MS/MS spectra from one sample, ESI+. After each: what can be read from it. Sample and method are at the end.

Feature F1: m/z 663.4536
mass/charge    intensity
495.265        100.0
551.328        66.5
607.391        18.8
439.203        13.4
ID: Mass differences fit C4H8 to 607.391. [M+H]+ of C42H63O4P, probably Tris(2,4-di-tert-butylphenyl)phosphate, CC(C)(C)c1ccc(OP(=O)(Oc2ccc(C(C)(C)C)cc2C(C)(C)C)Oc2ccc(C(C)(C)C)cc2C(C)(C)C)c(C(C)(C)C)c1. Likely class: Organic phosphoric acids and derivatives. Estimated probability 0.80. Observed at 86.9 min.
Structure candidates for C42H63O4P [M+H]+, most likely first: Tris(2,4-di-tert-butylphenyl)phosphate, CC(C)(C)c1ccc(OP(=O)(Oc2ccc(C(C)(C)C)cc2C(C)(C)C)Oc2ccc(C(C)(C)C)cc2C(C)(C)C)c(C(C)(C)C)c1 (0.80) | tris(3,5-ditert-butylphenyl) phosphate, CC(C)(C)c1cc(OP(=O)(Oc2cc(C(C)(C)C)cc(C(C)(C)C)c2)Oc2cc(C(C)(C)C)cc(C(C)(C)C)c2)cc(C(C)(C)C)c1 (0.04) | other (0.16)

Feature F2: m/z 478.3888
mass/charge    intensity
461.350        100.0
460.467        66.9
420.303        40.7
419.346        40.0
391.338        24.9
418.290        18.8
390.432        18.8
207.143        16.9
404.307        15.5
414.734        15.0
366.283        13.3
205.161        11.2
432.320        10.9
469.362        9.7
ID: Tentative composition C29H52NO4+. Much of the strong signal is not assigned to this ion. Observed at 87.0 min.

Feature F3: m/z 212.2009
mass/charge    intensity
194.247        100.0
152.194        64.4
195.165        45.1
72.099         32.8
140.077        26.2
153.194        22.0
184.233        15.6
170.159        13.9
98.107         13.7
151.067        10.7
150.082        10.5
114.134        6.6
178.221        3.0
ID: Tentative composition C13H26NO+. Much of the strong signal is not assigned to this ion. Observed at 87.1 min.

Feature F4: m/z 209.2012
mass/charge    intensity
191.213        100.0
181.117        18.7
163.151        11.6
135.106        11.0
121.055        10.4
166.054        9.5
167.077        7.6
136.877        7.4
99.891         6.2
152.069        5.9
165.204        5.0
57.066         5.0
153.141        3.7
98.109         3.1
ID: Ion formula C13H25N2+; adduct and structure open. A better scan would help confirm this. Much of the strong signal is not assigned to this ion. Observed at 87.1 min.

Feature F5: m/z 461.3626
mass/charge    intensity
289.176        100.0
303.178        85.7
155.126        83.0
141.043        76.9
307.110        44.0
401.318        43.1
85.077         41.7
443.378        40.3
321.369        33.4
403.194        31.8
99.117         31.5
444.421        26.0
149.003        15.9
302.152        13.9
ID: Tentative composition C29H49O4+. A better scan would help confirm this. Much of the strong signal is not assigned to this ion. Observed at 87.2 min.

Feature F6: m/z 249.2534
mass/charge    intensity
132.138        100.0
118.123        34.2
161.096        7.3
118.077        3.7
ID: Small ions: 132.138 C7H18NO+, 118.123 C6H16NO+. No confident formula. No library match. Observed at 87.3 min.

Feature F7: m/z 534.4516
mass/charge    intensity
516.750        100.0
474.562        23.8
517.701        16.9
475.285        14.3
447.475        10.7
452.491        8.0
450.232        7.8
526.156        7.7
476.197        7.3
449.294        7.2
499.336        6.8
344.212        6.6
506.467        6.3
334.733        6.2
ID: Tentative composition C33H60NO4+. A better scan would help confirm this. Much of the strong signal is not assigned to this ion. Observed at 87.5 min.

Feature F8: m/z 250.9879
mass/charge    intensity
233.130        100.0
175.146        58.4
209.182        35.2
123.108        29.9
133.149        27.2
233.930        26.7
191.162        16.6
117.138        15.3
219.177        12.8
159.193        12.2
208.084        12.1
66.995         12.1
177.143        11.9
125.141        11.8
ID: Likely inorganic or metal-containing ion. A better scan would help confirm this. Estimated probability 0.78. Observed at 87.5 min.

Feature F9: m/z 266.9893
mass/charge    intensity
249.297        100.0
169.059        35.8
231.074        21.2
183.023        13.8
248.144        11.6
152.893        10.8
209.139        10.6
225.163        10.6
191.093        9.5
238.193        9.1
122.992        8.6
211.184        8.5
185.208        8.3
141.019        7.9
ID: Likely inorganic or metal-containing ion. A better scan would help confirm this. Estimated probability 0.78. Observed at 87.6 min.

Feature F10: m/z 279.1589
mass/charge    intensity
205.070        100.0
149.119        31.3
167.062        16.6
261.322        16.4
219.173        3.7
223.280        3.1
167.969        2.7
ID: Ion formula C16H23O4+; adduct and structure open. A better scan would help confirm this. Much of the strong signal is not assigned to this ion. Observed at 87.8 min.

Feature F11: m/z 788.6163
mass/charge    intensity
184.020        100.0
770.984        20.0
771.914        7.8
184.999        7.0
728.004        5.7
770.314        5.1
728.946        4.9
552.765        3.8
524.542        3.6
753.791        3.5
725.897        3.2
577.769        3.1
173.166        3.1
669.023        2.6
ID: Tentative composition C44H87NO8P+. Observed at 87.9 min.

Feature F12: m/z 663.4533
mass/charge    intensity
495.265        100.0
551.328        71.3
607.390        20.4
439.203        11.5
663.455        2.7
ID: Mass differences fit C4H8 to 607.390. [M+H]+ of C42H63O4P, probably Tris(2,4-di-tert-butylphenyl)phosphate, CC(C)(C)c1ccc(OP(=O)(Oc2ccc(C(C)(C)C)cc2C(C)(C)C)Oc2ccc(C(C)(C)C)cc2C(C)(C)C)c(C(C)(C)C)c1. Estimated probability 0.80. Observed at 87.9 min.
Structure candidates for C42H63O4P [M+H]+, most likely first: Tris(2,4-di-tert-butylphenyl)phosphate, CC(C)(C)c1ccc(OP(=O)(Oc2ccc(C(C)(C)C)cc2C(C)(C)C)Oc2ccc(C(C)(C)C)cc2C(C)(C)C)c(C(C)(C)C)c1 (0.80) | tris(3,5-ditert-butylphenyl) phosphate, CC(C)(C)c1cc(OP(=O)(Oc2cc(C(C)(C)C)cc(C(C)(C)C)c2)Oc2cc(C(C)(C)C)cc(C(C)(C)C)c2)cc(C(C)(C)C)c1 (0.04) | other (0.16)

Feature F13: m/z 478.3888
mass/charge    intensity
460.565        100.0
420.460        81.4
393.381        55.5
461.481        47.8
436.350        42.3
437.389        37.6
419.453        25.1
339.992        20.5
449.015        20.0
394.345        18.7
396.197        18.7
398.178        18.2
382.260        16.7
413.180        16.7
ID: Tentative composition C29H52NO4+. Much of the strong signal is not assigned to this ion. Observed at 88.1 min.

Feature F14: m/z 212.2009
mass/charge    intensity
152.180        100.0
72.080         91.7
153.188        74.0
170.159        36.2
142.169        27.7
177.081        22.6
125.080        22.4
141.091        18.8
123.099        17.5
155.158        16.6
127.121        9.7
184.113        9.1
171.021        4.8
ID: Tentative composition C13H26NO+. A better scan would help confirm this. Much of the strong signal is not assigned to this ion. Observed at 88.1 min.

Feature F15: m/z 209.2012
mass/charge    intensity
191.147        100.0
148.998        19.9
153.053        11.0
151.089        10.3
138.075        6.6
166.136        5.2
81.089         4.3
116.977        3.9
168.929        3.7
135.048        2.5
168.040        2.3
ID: Ion formula C13H25N2+; adduct and structure open. A better scan would help confirm this. Much of the strong signal is not assigned to this ion. Observed at 88.2 min.

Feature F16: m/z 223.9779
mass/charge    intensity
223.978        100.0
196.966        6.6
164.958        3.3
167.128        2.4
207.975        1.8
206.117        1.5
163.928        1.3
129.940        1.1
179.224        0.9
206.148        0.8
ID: Likely inorganic or metal-containing ion. Estimated probability 0.80. Observed at 88.2 min.

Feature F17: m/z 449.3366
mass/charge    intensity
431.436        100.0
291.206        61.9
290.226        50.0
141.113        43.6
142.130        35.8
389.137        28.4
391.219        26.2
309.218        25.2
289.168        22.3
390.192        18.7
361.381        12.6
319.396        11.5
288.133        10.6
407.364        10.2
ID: Tentative composition C26H45N2O4+. Much of the strong signal is not assigned to this ion. Observed at 88.3 min.

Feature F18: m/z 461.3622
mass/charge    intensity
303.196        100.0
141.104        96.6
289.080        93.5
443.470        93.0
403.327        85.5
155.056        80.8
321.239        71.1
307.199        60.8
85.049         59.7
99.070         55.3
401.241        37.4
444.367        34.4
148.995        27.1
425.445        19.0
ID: Tentative composition C29H49O4+. Much of the strong signal is not assigned to this ion. Observed at 88.3 min.

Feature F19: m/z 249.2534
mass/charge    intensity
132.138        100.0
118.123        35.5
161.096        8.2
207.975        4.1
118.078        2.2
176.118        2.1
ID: Small ions: 132.138 C7H18NO+, 118.123 C6H16NO+. No confident formula. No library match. Observed at 88.4 min.

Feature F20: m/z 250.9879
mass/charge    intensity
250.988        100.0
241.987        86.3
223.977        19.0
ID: Likely inorganic or metal-containing ion. Estimated probability 0.80. Observed at 88.6 min.

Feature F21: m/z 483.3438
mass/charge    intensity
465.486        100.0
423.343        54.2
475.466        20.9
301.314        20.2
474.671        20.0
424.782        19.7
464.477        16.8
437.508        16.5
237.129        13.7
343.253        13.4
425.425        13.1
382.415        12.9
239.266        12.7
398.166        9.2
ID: Tentative composition C29H48NaO4+. This ion alone may not settle the call. Much of the strong signal is not assigned to this ion. Observed at 88.7 min.

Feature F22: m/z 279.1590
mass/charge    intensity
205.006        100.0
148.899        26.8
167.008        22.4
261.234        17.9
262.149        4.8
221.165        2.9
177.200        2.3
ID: Ion formula C16H23O4+; adduct and structure open. A better scan would help confirm this. Much of the strong signal is not assigned to this ion. Observed at 88.9 min.

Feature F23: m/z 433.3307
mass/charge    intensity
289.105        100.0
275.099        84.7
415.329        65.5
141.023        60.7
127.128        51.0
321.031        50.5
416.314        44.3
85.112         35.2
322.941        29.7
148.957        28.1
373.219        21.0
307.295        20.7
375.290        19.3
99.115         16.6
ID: Tentative composition C27H45O4+. A better scan would help confirm this. Much of the strong signal is not assigned to this ion. Observed at 88.9 min.

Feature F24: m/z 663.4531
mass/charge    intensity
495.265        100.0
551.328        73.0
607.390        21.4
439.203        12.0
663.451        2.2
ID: Mass differences fit C4H8 to 607.390. [M+H]+ of C42H63O4P, probably Tris(2,4-di-tert-butylphenyl)phosphate, CC(C)(C)c1ccc(OP(=O)(Oc2ccc(C(C)(C)C)cc2C(C)(C)C)Oc2ccc(C(C)(C)C)cc2C(C)(C)C)c(C(C)(C)C)c1. Estimated probability 0.80. Observed at 89.0 min.
Structure candidates for C42H63O4P [M+H]+, most likely first: Tris(2,4-di-tert-butylphenyl)phosphate, CC(C)(C)c1ccc(OP(=O)(Oc2ccc(C(C)(C)C)cc2C(C)(C)C)Oc2ccc(C(C)(C)C)cc2C(C)(C)C)c(C(C)(C)C)c1 (0.80) | tris(3,5-ditert-butylphenyl) phosphate, CC(C)(C)c1cc(OP(=O)(Oc2cc(C(C)(C)C)cc(C(C)(C)C)c2)Oc2cc(C(C)(C)C)cc(C(C)(C)C)c2)cc(C(C)(C)C)c1 (0.04) | other (0.16)

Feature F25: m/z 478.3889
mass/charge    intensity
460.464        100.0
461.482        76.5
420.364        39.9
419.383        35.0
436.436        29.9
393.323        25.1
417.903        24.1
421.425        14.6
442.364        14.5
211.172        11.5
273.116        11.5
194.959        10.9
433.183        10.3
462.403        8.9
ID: Tentative composition C29H52NO4+. Much of the strong signal is not assigned to this ion. Observed at 89.1 min.

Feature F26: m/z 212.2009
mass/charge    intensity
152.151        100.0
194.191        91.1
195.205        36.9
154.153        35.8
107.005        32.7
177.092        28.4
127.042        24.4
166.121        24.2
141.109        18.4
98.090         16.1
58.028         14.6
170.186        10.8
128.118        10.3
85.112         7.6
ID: Mass differences fit H2O to 194.191. Tentative composition C13H26NO+. A better scan would help confirm this. Much of the strong signal is not assigned to this ion. Observed at 89.2 min.

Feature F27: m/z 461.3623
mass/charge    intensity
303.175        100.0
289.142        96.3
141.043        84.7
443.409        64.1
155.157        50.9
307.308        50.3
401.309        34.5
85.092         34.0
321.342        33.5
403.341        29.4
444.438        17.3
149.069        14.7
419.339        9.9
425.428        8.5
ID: Ion formula C29H49O4+; adduct and structure open. A better scan would help confirm this. Much of the strong signal is not assigned to this ion. Observed at 89.3 min.

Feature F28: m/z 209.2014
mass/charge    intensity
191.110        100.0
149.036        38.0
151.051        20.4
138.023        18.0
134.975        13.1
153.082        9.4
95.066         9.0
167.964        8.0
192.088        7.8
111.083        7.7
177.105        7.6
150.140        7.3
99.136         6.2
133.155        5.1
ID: Tentative composition C13H25N2+. A better scan would help confirm this. Much of the strong signal is not assigned to this ion. Observed at 89.4 min.

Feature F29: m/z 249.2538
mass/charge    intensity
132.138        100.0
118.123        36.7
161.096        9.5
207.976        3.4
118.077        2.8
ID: Small ions: 132.138 C7H18NO+, 118.123 C6H16NO+. No confident formula. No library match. Observed at 89.4 min.

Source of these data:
Species: Homo sapiens
Instrument: LTQ Orbitrap Velos
Material: primary lung fibroblasts
Treatment: mock infection (no virus)
Time: 12 h
Method: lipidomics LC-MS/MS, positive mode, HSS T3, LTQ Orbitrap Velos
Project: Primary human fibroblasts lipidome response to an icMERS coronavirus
